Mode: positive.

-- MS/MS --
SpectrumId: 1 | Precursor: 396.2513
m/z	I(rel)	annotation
121.103	32
123.042	39
133.102	32
155.010	112	C3H8O5P+
224.238	999	C15H30N+ (loss of C3H9O6P)
225.242	134
242.248	308	C15H32NO+ (loss of C3H7O5P)
243.250	47
322.217	66	C15H33NO4P+ (loss of C3H6O2)
378.236	58
396.248	37
Result: Ion C18H39NO6P+, likely [M+H]+ of C18H38NO6P; structure open. Retention 5.7 min.

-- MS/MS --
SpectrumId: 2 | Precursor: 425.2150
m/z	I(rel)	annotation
123.043	127
123.079	106	C6H12NaO+
177.092	87
179.105	64	C9H16NaO2+
181.084	123
209.078	59
209.187	79	C12H26NaO+
237.110	97
252.235	245
283.228	999
284.233	310
285.239	88
295.151	78
423.195	65
Result: Tentative composition C20H34NaO8+. This spectrum alone may not be enough to confirm it. Retention 5.7 min.

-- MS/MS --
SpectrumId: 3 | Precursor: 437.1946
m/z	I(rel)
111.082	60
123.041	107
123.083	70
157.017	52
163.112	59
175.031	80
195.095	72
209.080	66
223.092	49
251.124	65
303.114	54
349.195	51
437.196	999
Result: Tentative composition C24H30NaO6+. A better scan would help confirm this. Retention 5.8 min.

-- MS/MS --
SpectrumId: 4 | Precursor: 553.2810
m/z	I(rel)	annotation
123.041	25
453.267	27
465.227	48
495.279	47
522.255	34
523.270	235	C29H40NaO7+ (loss of CH2O)
524.278	93
525.284	60	C29H42NaO7+ (loss of CO)
526.286	23
535.272	54	C30H40NaO7+ (loss of H2O)
551.264	131
551.324	64
551.656	55
553.282	999	C30H42NaO8+ precursor
Result: Tentative composition C30H42NaO8+. A better scan would help confirm this. Retention 6.9 min.

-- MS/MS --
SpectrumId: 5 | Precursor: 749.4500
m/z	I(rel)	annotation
89.061	28	C4H9O2+
121.064	26
123.041	36
133.084	23
155.099	29
177.112	28	C8H17O4+
197.079	36
209.079	42
247.206	40	C17H27O+
255.123	30
291.232	31	C19H31O2+
295.153	26
705.424	36	C32H65O16+ (loss of C2H4O)
749.450	999	C34H69O17+ precursor
Result: Tentative composition C34H69O17+. A better scan would help confirm this. Retention 6.9 min.
Chance of each structure for C34H70O18 [M+H-H2O]+: HO-PEG17-OH, OCCOCCOCCOCCOCCOCCOCCOCCOCCOCCOCCOCCOCCOCCOCCOCCOCCO: 0.30; something else: 0.70

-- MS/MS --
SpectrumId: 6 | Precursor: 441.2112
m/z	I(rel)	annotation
97.066	439	C6H9O+
121.062	914
123.043	999
137.058	544
181.083	878
183.066	590
197.084	439
205.086	580
209.078	668
221.116	613	C11H18NaO3+
223.098	445	C12H15O4+
237.111	776
251.127	419
255.125	550
Result: Ion C20H34NaO9+, likely [M+Na]+ of C20H34O9; structure open. A better scan would help confirm this. Retention 7.5 min.

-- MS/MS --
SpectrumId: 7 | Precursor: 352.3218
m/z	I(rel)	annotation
81.071	460	C6H9+
83.086	316	C6H11+
93.070	321	C7H9+
95.087	999	C7H11+
97.067	223
107.086	316	C8H11+
109.103	436	C8H13+
121.101	227	C9H13+
123.118	267	C9H15+
135.118	292	C10H15+
149.132	255	C11H17+
153.127	379	C10H17O+ (loss of C12H25NO)
317.288	192	C22H37O+ (loss of H2O + NH3)
335.295	576	C22H39O2+ (loss of NH3)
Result: A weak lead: FA 22:3, C22H38O2, [M+NH4]+. Retention 7.6 min.

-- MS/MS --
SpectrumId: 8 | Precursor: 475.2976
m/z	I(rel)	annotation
123.042	45
137.056	56
181.085	86
209.081	52
251.048	966	C12H12O4P+
252.051	158
255.119	58
271.117	46
307.110	999	C16H20O4P+ (loss of C12H24)
308.114	147
363.173	804	C20H28O4P+ (loss of C8H16)
364.176	254
419.233	59	C24H36O4P+ (loss of C4H8)
473.335	66
Result: Ion C28H44O4P+, likely [M+H]+ of C28H43O4P; structure open. Class: Organic phosphoric acids and derivatives. Retention 8.0 min.
Chance of each structure for C28H43O4P [M+H]+: bis(2,4-ditert-butylphenyl) hydrogen phosphate, CC(C)(C)c1ccc(OP(=O)(O)Oc2ccc(C(C)(C)C)cc2C(C)(C)C)c(C(C)(C)C)c1: 0.30; bis(2,6-ditert-butylphenyl) hydrogen phosphate, CC(C)(C)c1cccc(C(C)(C)C)c1OP(=O)(O)Oc1c(C(C)(C)C)cccc1C(C)(C)C: 0.07; CC(C)(C)CC(C)(C)c1ccc(OP(=O)(O)Oc2ccc(C(C)(C)CC(C)(C)C)cc2)cc1: 0.04; bis(3,5-ditert-butylphenyl) hydrogen phosphate, CC(C)(C)c1cc(OP(=O)(O)Oc2cc(C(C)(C)C)cc(C(C)(C)C)c2)cc(C(C)(C)C)c1: 0.03; something else: 0.56

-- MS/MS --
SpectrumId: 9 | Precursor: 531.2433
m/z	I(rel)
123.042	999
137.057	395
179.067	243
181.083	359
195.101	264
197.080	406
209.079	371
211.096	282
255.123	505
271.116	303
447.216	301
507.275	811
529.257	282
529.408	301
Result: Composition C25H39O12+; not identified further. A better scan would help confirm this. Much of the strong signal is not assigned to this ion. Retention 8.5 min.

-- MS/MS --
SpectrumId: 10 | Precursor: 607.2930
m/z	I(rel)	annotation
123.042	160
137.059	79
181.085	78
193.084	55
197.079	62
209.078	82
211.095	70
237.109	62
461.234	52
547.271	336	C34H35N4O3+ (loss of C2H4O2)
548.274	89
549.287	80	C34H37N4O3+ (loss of C2H2O2)
605.431	55
607.293	999	C36H39N4O5+ precursor
Result: Tentative composition C36H39N4O5+. A better scan would help confirm this. Retention 8.8 min.

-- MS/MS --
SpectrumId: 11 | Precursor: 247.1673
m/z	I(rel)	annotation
124.087	999	C6H10N3+ (loss of C6H9N3)
125.094	47
148.089	257	C8H10N3+ (loss of C4H9N3)
149.091	87
165.114	121	C8H13N4+ (loss of C4H6N2)
Result: Tentative composition C12H19N6+. Retention 9.0 min.

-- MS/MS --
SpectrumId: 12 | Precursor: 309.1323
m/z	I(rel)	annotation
88.076	473
93.071	404	C7H9+
102.092	999
107.088	439
109.101	504	C8H13+
114.092	376
123.080	532
179.067	542
193.085	423
237.112	536
249.109	373	C12H18NaO4+ (loss of C2H4O2)
251.127	473
307.152	996
309.134	439	C14H22NaO6+ precursor
Result: Tentative composition C14H22NaO6+. A better scan would help confirm this. Retention 9.1 min.

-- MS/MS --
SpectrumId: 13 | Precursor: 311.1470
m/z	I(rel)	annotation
83.088	422
88.075	315
95.087	273	C7H11+
102.092	273
121.064	479
123.042	586
179.068	309
181.083	999
200.202	366
237.109	537
251.124	539
253.141	494	C12H22NaO4+ (loss of C2H2O2)
309.132	322
311.143	266
Result: Tentative composition C14H24NaO6+. A better scan would help confirm this. Retention 9.1 min.

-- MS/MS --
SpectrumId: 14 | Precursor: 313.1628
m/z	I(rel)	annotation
88.077	276
97.066	239	C6H9O+
111.081	287	C7H11O+
121.060	191
123.043	164
179.069	298
181.083	999
183.063	539
193.083	196
225.045	343
237.110	325
255.121	319
311.149	233
313.163	274	C14H26NaO6+ precursor
Result: Ion C14H26NaO6+, likely [M+Na]+ of C14H26O6; structure open. A better scan would help confirm this. Retention 9.3 min.

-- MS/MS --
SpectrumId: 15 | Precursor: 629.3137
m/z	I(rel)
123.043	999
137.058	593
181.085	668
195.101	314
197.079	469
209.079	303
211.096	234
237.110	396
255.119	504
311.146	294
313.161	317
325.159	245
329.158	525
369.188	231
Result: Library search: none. Formula candidates: C29H50NaO13+, score 0.09. Retention 9.5 min.

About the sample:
Sample origin: Ceratotherium simum simum
Instrument: maXis
Preparation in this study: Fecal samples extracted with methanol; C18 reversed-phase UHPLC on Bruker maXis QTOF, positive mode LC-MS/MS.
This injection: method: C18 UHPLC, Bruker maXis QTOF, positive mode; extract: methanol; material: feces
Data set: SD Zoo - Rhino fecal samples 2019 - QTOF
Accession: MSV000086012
